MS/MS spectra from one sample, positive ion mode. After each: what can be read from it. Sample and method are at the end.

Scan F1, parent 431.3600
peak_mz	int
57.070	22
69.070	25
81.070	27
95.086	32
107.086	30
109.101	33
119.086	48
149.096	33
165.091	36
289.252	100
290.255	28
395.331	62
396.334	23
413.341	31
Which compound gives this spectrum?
Fragments with one fitting formula: 119.086 C9H11+, 109.101 C8H13+, 107.086 C8H11+, 95.086 C7H11+, 81.070 C6H9+, 69.070 C5H9+, 57.070 C4H9+. Formula: undetermined. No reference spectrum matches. Retention time: 5.7 min.

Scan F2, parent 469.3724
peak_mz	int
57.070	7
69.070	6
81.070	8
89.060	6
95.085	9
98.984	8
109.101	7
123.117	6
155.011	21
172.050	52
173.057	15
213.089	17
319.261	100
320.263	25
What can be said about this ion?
Fragments with one fitting formula: 123.117 C9H15+, 109.101 C8H13+, 95.085 C7H11+, 89.060 C4H9O2+, 81.070 C6H9+, 69.070 C5H9+, 57.070 C4H9+. Formula: undetermined. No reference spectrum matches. Retention time: 5.7 min.

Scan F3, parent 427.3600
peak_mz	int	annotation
57.070	7	C4H9+
69.070	31	C5H9+
81.070	7	C6H9+
83.086	13	C6H11+
95.086	7	C7H11+
97.101	8	C7H13+
149.096	8	C10H13O+
163.112	7	C11H15O+
165.091	100	C10H13O2+
166.094	9
177.091	7	C11H13O2+
191.107	8	C12H15O2+
203.107	6	C13H15O2+
205.122	12	C13H17O2+
What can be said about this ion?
Likely formula C29H46O2 ([M+H]+, ion C29H47O2+). Likely class: Prenol lipids. Confidence 0.84. Retention time: 5.7 min.
Structure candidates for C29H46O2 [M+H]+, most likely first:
  CC(C)=CCCC(C)=CCCC(C)CCCC1(C)CCc2c(C)c(O)c(C)c(C)c2O1 0.49
  something else 0.51

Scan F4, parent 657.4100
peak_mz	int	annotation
81.070	29	C6H9+
95.086	34	C7H11+
173.133	28	C13H17+
187.112	77	C13H15O+
253.195	40	C19H25+
299.199	54
315.195	100
321.182	42	C20H26NaO2+
337.176	58	C20H26NaO3+
338.180	73
339.193	97	C20H28NaO3+
340.197	28
357.202	62	C20H30NaO4+
657.417	23	C40H58NaO6+ precursor
Annotation?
Likely formula C40H58O6 ([M+Na]+, ion C40H58NaO6+). This ion alone may not settle the call. Confidence 0.87. Retention time: 5.7 min.

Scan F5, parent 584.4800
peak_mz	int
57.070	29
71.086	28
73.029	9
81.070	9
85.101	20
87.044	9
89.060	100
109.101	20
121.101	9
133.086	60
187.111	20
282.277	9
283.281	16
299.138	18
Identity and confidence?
Fragments with one fitting formula: 121.101 C9H13+, 109.101 C8H13+, 89.060 C4H9O2+, 87.044 C4H7O2+, 85.101 C6H13+, 81.070 C6H9+, 73.029 C3H5O2+, 71.086 C5H11+, 57.070 C4H9+. Possible markers: 89.060 (polyethylene glycol unit). Formula: undetermined. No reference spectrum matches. Retention time: 5.7 min.

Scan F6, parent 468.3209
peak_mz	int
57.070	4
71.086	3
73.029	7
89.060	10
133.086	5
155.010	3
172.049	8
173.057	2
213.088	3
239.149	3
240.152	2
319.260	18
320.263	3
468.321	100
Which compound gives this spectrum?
Fragments with one fitting formula: 89.060 C4H9O2+, 73.029 C3H5O2+, 71.086 C5H11+, 57.070 C4H9+. Possible markers: 89.060 (polyethylene glycol unit). Formula: undetermined. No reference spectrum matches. Retention time: 5.7 min.

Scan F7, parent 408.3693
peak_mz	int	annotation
57.070	35	C4H9+
71.086	26	C5H11+
85.101	17	C6H13+
89.060	100
90.063	4
107.070	8	C4H11O3+
133.086	43
151.097	6	C6H15O4+
156.138	7	C9H18NO+
177.112	10
195.123	45	C8H19O5+
196.126	4
391.342	26	C22H47O5+
392.345	5
Identity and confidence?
Tentatively 2-[2-[2-(2-tetradecoxyethoxy)ethoxy]ethoxy]ethanol, CCCCCCCCCCCCCCOCCOCCOCCOCCO or a related isomer (C22H46O5, [M+NH4]+). Likely class: Organooxygen compounds. Confidence 0.69. Retention time: 5.7 min.
Structure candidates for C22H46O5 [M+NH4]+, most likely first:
  2-[2-[2-(2-tetradecoxyethoxy)ethoxy]ethoxy]ethanol, CCCCCCCCCCCCCCOCCOCCOCCOCCO 0.69
  something else 0.31

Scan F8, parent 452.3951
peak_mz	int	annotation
57.070	24	C4H9+
71.086	25	C5H11+
83.086	5	C6H11+
85.101	17	C6H13+
89.060	100
90.063	5
97.101	5	C7H13+
133.086	58
149.023	5
151.096	6	C6H15O4+
177.112	11
239.149	28	C10H23O6+
340.278	7
435.368	16	C24H51O6+
Annotation?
Tentatively CCCCCCCCCCCCCCOCCOCCOCCOCCOCCO or a related isomer (C24H50O6, [M+NH4]+). Likely class: Organooxygen compounds. Confidence 0.55. Retention time: 5.7 min.
Structure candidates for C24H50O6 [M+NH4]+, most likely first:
  CCCCCCCCCCCCCCOCCOCCOCCOCCOCCO 0.55
  something else 0.45

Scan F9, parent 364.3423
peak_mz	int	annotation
57.070	25	C4H9+
59.050	3
71.086	25	C5H11+
73.029	6	C3H5O2+
85.101	18	C6H13+
89.060	100
90.063	5
99.117	3
107.070	7	C4H11O3+
133.086	20
151.097	75	C6H15O4+
152.100	5
347.316	11	C20H43O4+
348.321	3
Best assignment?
Likely 2-[2-(2-tetradecoxyethoxy)ethoxy]ethanol, CCCCCCCCCCCCCCOCCOCCOCCO or a close isomer (C20H42O4, [M+NH4]+). Likely class: Organooxygen compounds. Confidence 0.70. Retention time: 5.7 min.
Structure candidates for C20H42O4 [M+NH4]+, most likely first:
  2-[2-(2-tetradecoxyethoxy)ethoxy]ethanol, CCCCCCCCCCCCCCOCCOCCOCCO 0.70
  something else 0.30

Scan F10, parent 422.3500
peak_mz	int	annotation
57.070	36	C4H9+
69.070	15	C5H9+
71.086	33	C5H11+
73.029	79	C3H5O2+
81.070	15	C6H9+
85.101	22	C6H13+
89.060	100
95.086	17	C7H11+
109.101	22	C8H13+
121.101	12	C9H13+
133.086	41
195.123	77	C8H19O5+
223.118	12	C9H19O6+
377.326	18	C21H45O5+
Best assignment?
Likely formula C22H44O6 ([M+NH4]+, ion C22H48NO6+). Likely class: Carboxylic acids and derivatives. Confidence 0.89. Retention time: 5.7 min.
Structure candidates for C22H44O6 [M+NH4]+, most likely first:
  CCCCCCCCCCCCCOCCOCCOCCOCCOC=O (in silico) 0.20
  something else 0.80

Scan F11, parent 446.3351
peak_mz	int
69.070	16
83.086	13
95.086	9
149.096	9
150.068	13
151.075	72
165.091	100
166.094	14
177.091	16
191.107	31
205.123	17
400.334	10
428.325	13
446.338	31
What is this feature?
Losses from the precursor: H2O to 428.325. Fragments with one fitting formula: 95.086 C7H11+, 83.086 C6H11+, 69.070 C5H9+. Tentative formulas, best first: C26H44N3O3+ (92% of fragment height). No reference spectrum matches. Retention time: 5.7 min.

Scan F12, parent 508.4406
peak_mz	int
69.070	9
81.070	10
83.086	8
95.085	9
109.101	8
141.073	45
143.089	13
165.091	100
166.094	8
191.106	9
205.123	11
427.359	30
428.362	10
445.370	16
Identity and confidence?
Fragments with one fitting formula: 109.101 C8H13+, 95.085 C7H11+, 83.086 C6H11+, 81.070 C6H9+, 69.070 C5H9+. Formula: undetermined. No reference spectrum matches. Retention time: 5.7 min.

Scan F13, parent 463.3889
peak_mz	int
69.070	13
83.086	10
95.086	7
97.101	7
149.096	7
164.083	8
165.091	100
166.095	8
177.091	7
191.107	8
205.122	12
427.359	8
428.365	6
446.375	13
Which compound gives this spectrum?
Fragments with one fitting formula: 97.101 C7H13+, 95.086 C7H11+, 83.086 C6H11+, 69.070 C5H9+. Tentative formulas, best first: C28H51N2O3+ (77% of fragment height). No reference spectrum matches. Retention time: 5.7 min.

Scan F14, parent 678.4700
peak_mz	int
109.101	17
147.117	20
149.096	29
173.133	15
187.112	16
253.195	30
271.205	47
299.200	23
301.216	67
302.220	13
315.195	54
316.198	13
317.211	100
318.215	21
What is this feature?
Fragments with one fitting formula: 173.133 C13H17+, 147.117 C11H15+, 109.101 C8H13+. Formula: undetermined. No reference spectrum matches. Retention time: 5.7 min.

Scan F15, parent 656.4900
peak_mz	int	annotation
57.070	25	C4H9+
71.086	24	C5H11+
73.029	100	C3H5O2+
81.070	14	C6H9+
85.101	17	C6H13+
89.060	68	C4H9O2+
95.086	17	C7H11+
133.086	35	C6H13O3+
187.112	31	C13H15O+
315.195	49	C20H27O3+
317.210	14	C20H29O3+
321.182	24
339.194	28	C22H27O3+
357.204	12	C22H29O4+
What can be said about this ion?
Likely formula C33H66O11 ([M+NH4]+, ion C33H70NO11+). A better scan would help confirm this. Confidence 0.81. Retention time: 5.8 min.
Structure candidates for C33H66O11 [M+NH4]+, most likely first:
  CCCCCCCCCCCCCOCCOCCOCCOCCOCCOCCOCCOCCOCCC(=O)OC 0.04
  CCCCCCCCCCCCCOCCOCCOCCOCCOCCOCCOCCOCCOCCOC(C)=O 0.04
  CCCCCCCCCCOCCOCCOCCOCCOCCOCCOCCOCCOCCC(=O)OC(C)(C)C 0.03
  something else 0.89

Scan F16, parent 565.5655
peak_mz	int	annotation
57.070	2
89.060	5
95.086	2
126.067	9
281.295	32	C18H37N2+
282.278	100	C18H36NO+
283.283	15
299.306	23	C18H39N2O+
300.308	6
309.326	27	C20H41N2+
310.309	86	C20H40NO+
311.314	16
327.336	22	C20H43N2O+
565.566	13	C36H73N2O2+ precursor
Which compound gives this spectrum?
Likely N-[2-(hexadecanoylamino)ethyl]octadecanamide, CCCCCCCCCCCCCCCCCC(=O)NCCNC(=O)CCCCCCCCCCCCCCC or a close isomer (C36H72N2O2, [M+H]+). Confidence 0.73. Retention time: 5.8 min.
Structure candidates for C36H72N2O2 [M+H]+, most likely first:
  N-[2-(hexadecanoylamino)ethyl]octadecanamide, CCCCCCCCCCCCCCCCCC(=O)NCCNC(=O)CCCCCCCCCCCCCCC 0.73
  something else 0.27

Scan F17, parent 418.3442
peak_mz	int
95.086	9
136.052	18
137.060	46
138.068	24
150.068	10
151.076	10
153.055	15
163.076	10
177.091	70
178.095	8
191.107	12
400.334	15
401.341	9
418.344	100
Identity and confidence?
Losses from the precursor: H2O to 400.334. Fragments with one fitting formula: 95.086 C7H11+. Tentative formulas, best first: C23H49NO3P+ (96% of fragment height). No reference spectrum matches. Retention time: 5.8 min.

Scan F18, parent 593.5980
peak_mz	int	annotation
57.070	1
59.050	3
67.055	1
69.070	2
81.070	5	C6H9+
87.044	3
95.086	4	C7H11+
180.103	2
309.326	28	C20H41N2+
310.309	100	C20H40NO+
311.314	18
327.337	19	C20H43N2O+
328.340	5
593.597	4	C38H77N2O2+ precursor
What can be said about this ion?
Likely CCCCCCCCCCCCCCCCCC(=O)NCCNC(=O)CCCCCCCCCCCCCCCCC or a close isomer (C38H76N2O2, [M+H]+). Likely class: Fatty Acyls. Confidence 0.74. Retention time: 5.8 min.
Structure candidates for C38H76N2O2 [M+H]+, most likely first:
  CCCCCCCCCCCCCCCCCC(=O)NCCNC(=O)CCCCCCCCCCCCCCCCC 0.74
  something else 0.26

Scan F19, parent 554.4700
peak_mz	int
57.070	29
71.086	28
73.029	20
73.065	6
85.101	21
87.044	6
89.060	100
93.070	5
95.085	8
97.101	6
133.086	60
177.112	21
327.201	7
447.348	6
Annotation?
Fragments with one fitting formula: 97.101 C7H13+, 95.085 C7H11+, 93.070 C7H9+, 89.060 C4H9O2+, 87.044 C4H7O2+, 85.101 C6H13+, 73.065 C4H9O+, 73.029 C3H5O2+, 71.086 C5H11+, 57.070 C4H9+. Possible markers: 89.060 (polyethylene glycol unit). Formula: undetermined. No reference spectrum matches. Retention time: 5.8 min.

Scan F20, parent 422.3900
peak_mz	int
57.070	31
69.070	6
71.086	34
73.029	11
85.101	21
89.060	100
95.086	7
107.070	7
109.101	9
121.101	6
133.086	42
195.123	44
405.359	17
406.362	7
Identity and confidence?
Fragments with one fitting formula: 121.101 C9H13+, 109.101 C8H13+, 107.070 C4H11O3+, 95.086 C7H11+, 89.060 C4H9O2+, 85.101 C6H13+, 73.029 C3H5O2+, 71.086 C5H11+, 69.070 C5H9+, 57.070 C4H9+. Possible markers: 89.060 (polyethylene glycol unit). Formula: undetermined. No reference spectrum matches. Retention time: 5.8 min.

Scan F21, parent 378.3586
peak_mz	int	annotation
57.070	49	C4H9+
59.050	2
71.086	30	C5H11+
73.029	19	C3H5O2+
85.101	23	C6H13+
89.060	100
107.070	8	C4H11O3+
133.086	23
151.097	85	C6H15O4+
152.100	3
156.139	11	C9H18NO+
179.091	2
361.331	8	C21H45O4+
362.336	2
Which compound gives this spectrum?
Likely 2-[2-(2-pentadecoxyethoxy)ethoxy]ethanol, CCCCCCCCCCCCCCCOCCOCCOCCO or a close isomer (C21H44O4, [M+NH4]+). Likely class: Organooxygen compounds. Confidence 0.70. Retention time: 5.8 min.
Structure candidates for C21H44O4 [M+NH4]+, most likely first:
  2-[2-(2-pentadecoxyethoxy)ethoxy]ethanol, CCCCCCCCCCCCCCCOCCOCCOCCO 0.70
  something else 0.30

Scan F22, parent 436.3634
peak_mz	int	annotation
57.070	34	C4H9+
71.086	33	C5H11+
73.029	92	C3H5O2+
83.086	7	C6H11+
85.101	18	C6H13+
89.060	100
95.086	10	C7H11+
107.070	8	C4H11O3+
109.101	6	C8H13+
133.086	45
177.112	10
195.123	72	C8H19O5+
223.118	6	C9H19O6+
391.342	24	C22H47O5+
Annotation?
Likely formula C23H46O6 ([M+NH4]+, ion C23H50NO6+). Likely class: Carboxylic acids and derivatives. Confidence 0.90. Retention time: 5.8 min.
Structure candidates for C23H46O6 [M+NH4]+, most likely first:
  CCCCCCCCCCCCCCOCCOCCOCCOCCOC=O (in silico) 0.21
  something else 0.79

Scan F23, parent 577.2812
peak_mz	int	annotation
50.076	2
56.078	1
59.050	14	C3H7O+
73.028	2	C3H5O2+
87.044	24	C4H7O2+
89.060	3
93.070	2	C7H9+
96.069	2
117.091	2	C6H13O2+
173.073	2
292.685	2
504.249	3	C32H32N4O2+•
577.281	100	C35H37N4O4+ precursor
Which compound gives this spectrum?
Tentative composition C35H37N4O4+. Confidence 0.65. Retention time: 5.8 min.
Structure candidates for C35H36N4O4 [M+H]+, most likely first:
  C=CC1=C(C)C2=NC1=CC1=NC(=CC3=NC(=CC4=NC(=C2)C(C)=C4C)C(C)=C3CCC(=O)OC)C(CCC(=O)OC)=C1C (in silico) 0.13
  something else 0.87

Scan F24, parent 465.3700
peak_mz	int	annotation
57.070	10	C4H9+
71.086	10	C5H11+
73.029	9	C3H5O2+
85.101	5	C6H13+
89.060	30
133.086	19
165.091	27	C10H13O2+
166.095	11
175.110	9	C10H16NaO+
239.149	12
313.249	18	C20H34NaO+
423.323	15	C27H44NaO2+
424.329	3	C27H45NaO2+•
465.370	100	C30H50NaO2+ precursor
Which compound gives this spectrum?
Likely formula C30H50O2 ([M+Na]+, ion C30H50NaO2+). This ion alone may not settle the call. Confidence 0.72. Retention time: 5.8 min.

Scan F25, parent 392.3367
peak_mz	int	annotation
57.070	35	C4H9+
71.086	22	C5H11+
73.029	100	C3H5O2+
85.101	8	C6H13+
89.060	30
95.085	5	C7H11+
104.996	4
123.116	4
133.086	15
149.023	51
150.026	5
151.097	42	C6H15O4+
179.091	19	C7H15O5+
237.152	4
Identity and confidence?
Likely formula C21H42O5 ([M+NH4]+, ion C21H46NO5+). Confidence 0.78. Retention time: 5.8 min.
Structure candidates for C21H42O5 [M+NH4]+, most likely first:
  CCCCCCCCCCCCCCOCCOCCOCCOC=O (in silico) 0.19
  something else 0.81

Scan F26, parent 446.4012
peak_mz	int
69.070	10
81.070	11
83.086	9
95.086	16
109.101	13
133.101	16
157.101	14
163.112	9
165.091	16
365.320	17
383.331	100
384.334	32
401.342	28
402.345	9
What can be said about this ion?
Losses from the precursor: C2H7N to 401.342. Fragments with one fitting formula: 157.101 C12H13+, 133.101 C10H13+, 109.101 C8H13+, 95.086 C7H11+, 83.086 C6H11+, 81.070 C6H9+, 69.070 C5H9+. Formula: undetermined. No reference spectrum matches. Retention time: 5.8 min.

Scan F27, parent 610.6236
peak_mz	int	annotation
91.057	8
239.096	4
281.294	40	C18H37N2+
282.278	100	C18H36NO+
283.282	19
299.305	26	C18H39N2O+
309.326	40	C20H41N2+
310.309	95	C20H40NO+
311.315	15
327.338	20	C20H43N2O+
328.340	7
355.071	10
565.568	31	C36H73N2O2+
566.570	11
Best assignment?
Tentative composition C38H80N3O2+. This ion alone may not settle the call. Confidence 0.71. Retention time: 5.9 min.

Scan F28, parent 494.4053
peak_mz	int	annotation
57.070	29	C4H9+
69.070	5	C5H9+
71.086	25	C5H11+
73.029	71	C3H5O2+
83.086	9	C6H11+
85.101	18	C6H13+
89.060	100
98.984	6
133.086	58
153.055	10	C8H9O3+
155.010	16
177.112	13
239.149	55	C10H23O6+
449.382	11	C25H53O6+
Which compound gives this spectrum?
Likely formula C26H52O7 ([M+NH4]+, ion C26H56NO7+). Likely class: Carboxylic acids and derivatives. Confidence 0.89. Retention time: 5.9 min.
Structure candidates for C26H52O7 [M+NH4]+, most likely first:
  CCCCCCCCCCCCCCCOCCOCCOCCOCCOCCOC=O (in silico) 0.09
  CCCCCCCCCCCCCCCC(=O)OCCOCCOCCOCCOCCO 0.05
  something else 0.86

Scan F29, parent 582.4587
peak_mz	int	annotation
57.070	11	C4H9+
71.086	8	C5H11+
73.029	15	C3H5O2+
85.101	7	C6H13+
89.060	22	C4H9O2+
133.086	12	C6H13O3+
281.295	40
282.278	100	C18H36NO+
283.283	17
299.305	21
300.309	3
456.318	10	C21H46NO9+
537.535	24
538.538	8
Annotation?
Tentative composition C30H64NO9+. Confidence 0.56. Retention time: 5.9 min.

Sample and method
Organism: Rattus norvegicus
Acquired on: Q Exactive
Material: feces
Data set: ONR RatStudy
